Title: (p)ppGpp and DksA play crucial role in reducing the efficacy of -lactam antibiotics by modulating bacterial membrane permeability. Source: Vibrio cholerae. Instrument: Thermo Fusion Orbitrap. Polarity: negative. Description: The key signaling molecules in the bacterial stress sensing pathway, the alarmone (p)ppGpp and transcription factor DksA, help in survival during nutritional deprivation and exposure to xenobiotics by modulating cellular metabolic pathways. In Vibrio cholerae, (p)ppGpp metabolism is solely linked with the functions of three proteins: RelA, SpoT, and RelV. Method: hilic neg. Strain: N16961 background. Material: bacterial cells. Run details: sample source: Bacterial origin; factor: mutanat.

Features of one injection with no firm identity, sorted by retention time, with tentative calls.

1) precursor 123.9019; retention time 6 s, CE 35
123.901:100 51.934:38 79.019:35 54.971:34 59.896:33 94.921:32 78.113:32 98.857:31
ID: Reads as inorganic or metal-containing ion.

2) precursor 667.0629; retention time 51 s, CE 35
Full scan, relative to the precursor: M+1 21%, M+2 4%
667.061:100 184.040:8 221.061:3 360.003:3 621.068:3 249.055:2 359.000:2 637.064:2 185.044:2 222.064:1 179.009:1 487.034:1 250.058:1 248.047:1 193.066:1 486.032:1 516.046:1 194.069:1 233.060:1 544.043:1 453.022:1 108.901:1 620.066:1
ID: Candidate ion formulas, none certain: C17H24N4O22P- 0.13.

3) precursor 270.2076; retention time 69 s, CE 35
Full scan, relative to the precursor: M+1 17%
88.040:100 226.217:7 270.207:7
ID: Likely N-Dodecanoyl-N-methylglycine, CCCCCCCCCCCC(=O)N(C)CC(=O)O or a close isomer (C15H29NO3, [M-H]-). Class: Carboxylic acids and derivatives.
Possible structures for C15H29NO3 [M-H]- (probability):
N-Dodecanoyl-N-methylglycine, CCCCCCCCCCCC(=O)N(C)CC(=O)O (80%)
2-(dodecanoylamino)propanoic acid, CCCCCCCCCCCC(=O)NC(C)C(=O)O (6%)
none of these (14%)
Fragment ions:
270.207: C15H28NO3- precursor
226.217: C14H28NO- (loss of CO2)
88.040: C3H6NO2-
